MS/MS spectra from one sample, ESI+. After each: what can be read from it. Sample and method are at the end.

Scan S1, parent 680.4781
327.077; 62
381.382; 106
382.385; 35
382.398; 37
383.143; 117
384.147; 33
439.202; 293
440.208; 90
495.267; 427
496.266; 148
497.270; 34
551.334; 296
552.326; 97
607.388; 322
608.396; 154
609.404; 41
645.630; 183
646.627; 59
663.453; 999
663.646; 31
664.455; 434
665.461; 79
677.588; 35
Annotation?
[M+NH4]+ of C42H63O4P; probably Tris(2,4-di-tert-butylphenyl)phosphate, CC(C)(C)c1ccc(OP(=O)(Oc2ccc(C(C)(C)C)cc2C(C)(C)C)Oc2ccc(C(C)(C)C)cc2C(C)(C)C)c(C(C)(C)C)c1 or a near isomer. Class: Organic phosphoric acids and derivatives. Retention time: 11.4 min.
Structure candidates for C42H63O4P [M+NH4]+, most likely first: 0.41 Tris(2,4-di-tert-butylphenyl)phosphate, CC(C)(C)c1ccc(OP(=O)(Oc2ccc(C(C)(C)C)cc2C(C)(C)C)Oc2ccc(C(C)(C)C)cc2C(C)(C)C)c(C(C)(C)C)c1 | 0.59 not listed
Peak assignments: 383.143 C22H24O4P+ | 439.202 C26H32O4P+ | 495.267 C30H40O4P+ loss of C12H27N | 552.326 C33H47NO4P+ loss of C9H20 | 607.388 C38H56O4P+ loss of C4H11N | 609.404 C38H58O4P+ loss of C4H9N | 663.453 C42H64O4P+ loss of NH3

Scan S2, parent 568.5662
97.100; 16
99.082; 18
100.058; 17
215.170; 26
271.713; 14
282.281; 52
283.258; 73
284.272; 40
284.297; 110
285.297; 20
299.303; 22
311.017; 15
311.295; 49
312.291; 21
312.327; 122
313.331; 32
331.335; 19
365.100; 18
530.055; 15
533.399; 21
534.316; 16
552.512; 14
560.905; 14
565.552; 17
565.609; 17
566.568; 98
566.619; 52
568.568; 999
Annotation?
Tentative composition C36H74NO3+. Retention time: 11.0 min.

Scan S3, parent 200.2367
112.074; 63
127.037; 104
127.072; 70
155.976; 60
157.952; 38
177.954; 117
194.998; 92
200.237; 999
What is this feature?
Tentative composition C13H30N+. Retention time: 11.8 min.

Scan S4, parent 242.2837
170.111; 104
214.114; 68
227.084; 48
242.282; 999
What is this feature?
Tentative composition C16H36N+. Retention time: 11.6 min.

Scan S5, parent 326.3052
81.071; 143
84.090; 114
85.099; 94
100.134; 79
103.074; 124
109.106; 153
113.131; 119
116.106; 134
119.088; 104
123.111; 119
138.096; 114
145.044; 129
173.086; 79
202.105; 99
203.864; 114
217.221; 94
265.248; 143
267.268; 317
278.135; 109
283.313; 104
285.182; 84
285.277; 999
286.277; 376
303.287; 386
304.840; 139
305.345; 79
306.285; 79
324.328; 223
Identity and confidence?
Composition C20H40NO2+; not identified further. Retention time: 11.1 min.

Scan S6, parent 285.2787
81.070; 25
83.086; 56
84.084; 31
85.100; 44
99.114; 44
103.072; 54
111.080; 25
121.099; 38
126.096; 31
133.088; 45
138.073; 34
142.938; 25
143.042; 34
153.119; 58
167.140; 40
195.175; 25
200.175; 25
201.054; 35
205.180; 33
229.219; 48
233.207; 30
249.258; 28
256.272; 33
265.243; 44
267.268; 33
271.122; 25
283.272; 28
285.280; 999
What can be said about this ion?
Tentative composition C18H37O2+. Retention time: 11.1 min.

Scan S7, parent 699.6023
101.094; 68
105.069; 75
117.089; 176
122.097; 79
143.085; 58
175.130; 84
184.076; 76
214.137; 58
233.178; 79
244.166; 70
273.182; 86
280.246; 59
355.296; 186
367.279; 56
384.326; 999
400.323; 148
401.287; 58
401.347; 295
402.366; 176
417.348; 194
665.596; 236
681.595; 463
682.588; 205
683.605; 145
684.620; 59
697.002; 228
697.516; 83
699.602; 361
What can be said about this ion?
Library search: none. No formula scored well. Mass differences fit H2O to 681.595. By mass alone: 143.085 C11H11+, 122.097 C8H12N+. Retention time: 11.5 min.

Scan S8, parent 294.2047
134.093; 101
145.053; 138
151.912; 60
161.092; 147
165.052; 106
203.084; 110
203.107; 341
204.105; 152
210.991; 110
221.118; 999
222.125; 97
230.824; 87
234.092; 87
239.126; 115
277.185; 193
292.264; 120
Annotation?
C17H28NO3+; most likely C17H27NO3 as [M+H]+. No structure assigned. Retention time: 10.5 min.

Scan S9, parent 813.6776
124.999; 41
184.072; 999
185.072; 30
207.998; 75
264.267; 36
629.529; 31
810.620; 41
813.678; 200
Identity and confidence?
C47H94N2O6P+; most likely C47H93N2O6P as [M+H]+. No structure assigned. Class: Sphingolipids. Retention time: 10.4 min.
Peak assignments: 184.072 C5H15NO4P+ | 813.678 C47H94N2O6P+ precursor

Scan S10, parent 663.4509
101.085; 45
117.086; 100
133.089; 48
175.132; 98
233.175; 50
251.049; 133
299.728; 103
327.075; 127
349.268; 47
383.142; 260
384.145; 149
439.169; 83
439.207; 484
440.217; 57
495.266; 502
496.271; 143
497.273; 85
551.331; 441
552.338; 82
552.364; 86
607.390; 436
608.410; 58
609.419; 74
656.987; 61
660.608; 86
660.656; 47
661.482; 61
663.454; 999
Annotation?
[M+H]+ of C42H63O4P; probably Tris(2,4-di-tert-butylphenyl)phosphate, CC(C)(C)c1ccc(OP(=O)(Oc2ccc(C(C)(C)C)cc2C(C)(C)C)Oc2ccc(C(C)(C)C)cc2C(C)(C)C)c(C(C)(C)C)c1 or a near isomer. Retention time: 11.4 min.
Structure candidates for C42H63O4P [M+H]+, most likely first: 0.50 Tris(2,4-di-tert-butylphenyl)phosphate, CC(C)(C)c1ccc(OP(=O)(Oc2ccc(C(C)(C)C)cc2C(C)(C)C)Oc2ccc(C(C)(C)C)cc2C(C)(C)C)c(C(C)(C)C)c1 | 0.04 tris(3,4-ditert-butylphenyl) phosphate, CC(C)(C)c1ccc(OP(=O)(Oc2ccc(C(C)(C)C)c(C(C)(C)C)c2)Oc2ccc(C(C)(C)C)c(C(C)(C)C)c2)cc1C(C)(C)C | 0.03 tris(2,3-ditert-butylphenyl) phosphate, CC(C)(C)c1cccc(OP(=O)(Oc2cccc(C(C)(C)C)c2C(C)(C)C)Oc2cccc(C(C)(C)C)c2C(C)(C)C)c1C(C)(C)C | 0.43 not listed
Peak assignments: 327.075 C18H16O4P+ | 383.142 C22H24O4P+ | 495.266 C30H40O4P+ loss of C12H24 | 551.331 C34H48O4P+ loss of C8H16 | 607.390 C38H56O4P+ loss of C4H8 | 663.454 C42H64O4P+ precursor

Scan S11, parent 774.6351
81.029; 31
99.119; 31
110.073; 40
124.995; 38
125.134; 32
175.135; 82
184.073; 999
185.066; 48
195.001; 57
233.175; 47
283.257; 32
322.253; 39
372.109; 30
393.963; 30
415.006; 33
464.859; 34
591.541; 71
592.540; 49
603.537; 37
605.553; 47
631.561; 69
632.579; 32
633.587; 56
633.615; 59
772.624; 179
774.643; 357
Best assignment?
Tentative composition C44H89NO7P+. Retention time: 11.4 min.
Peak assignments: 184.073 C5H15NO4P+ | 233.175 C12H25O4+ | 591.541 C35H76O4P+ loss of C9H13NO3 | 605.553 C39H73O4+ loss of C5H16NO3P | 633.615 C42H81O3+ loss of C2H8NO4P | 774.643 C44H89NO7P+ precursor

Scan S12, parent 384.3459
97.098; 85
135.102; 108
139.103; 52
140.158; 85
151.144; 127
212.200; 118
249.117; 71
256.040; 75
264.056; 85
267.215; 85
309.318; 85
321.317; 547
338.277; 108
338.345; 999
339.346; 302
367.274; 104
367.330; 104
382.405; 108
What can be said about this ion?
Tentative composition C23H46NO3+. Retention time: 10.4 min.

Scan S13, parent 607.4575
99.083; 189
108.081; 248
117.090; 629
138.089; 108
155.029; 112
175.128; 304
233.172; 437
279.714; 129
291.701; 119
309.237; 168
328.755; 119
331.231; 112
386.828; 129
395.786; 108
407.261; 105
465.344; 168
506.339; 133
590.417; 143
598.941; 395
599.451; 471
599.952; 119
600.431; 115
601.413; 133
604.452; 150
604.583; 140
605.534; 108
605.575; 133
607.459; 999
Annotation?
Tentative composition C36H63O7+. Much of the strong signal is not assigned to this ion. Retention time: 10.1 min.

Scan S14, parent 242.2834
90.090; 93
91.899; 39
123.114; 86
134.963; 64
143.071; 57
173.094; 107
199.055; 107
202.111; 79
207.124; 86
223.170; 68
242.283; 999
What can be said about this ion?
Tentative composition C16H36N+. Retention time: 10.5 min.

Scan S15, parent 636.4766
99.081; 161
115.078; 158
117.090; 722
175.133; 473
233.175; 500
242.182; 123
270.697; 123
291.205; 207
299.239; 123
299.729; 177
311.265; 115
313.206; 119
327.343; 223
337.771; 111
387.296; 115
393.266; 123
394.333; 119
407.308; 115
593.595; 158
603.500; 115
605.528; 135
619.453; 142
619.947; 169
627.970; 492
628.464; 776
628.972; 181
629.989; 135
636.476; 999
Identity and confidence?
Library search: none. No formula scored well. Mass differences fit NH3 to 619.453. Retention time: 10.4 min.

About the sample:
Organism or sample type: Homo sapiens
MS platform: maXis
Run details: material: sputum; method: Bruker maXis Impact II, C18 reversed-phase LC-MS/MS; extract: ethyl acetate and methanol; clinical group: cystic fibrosis
Title: Longitudinal CF Sputum Samples
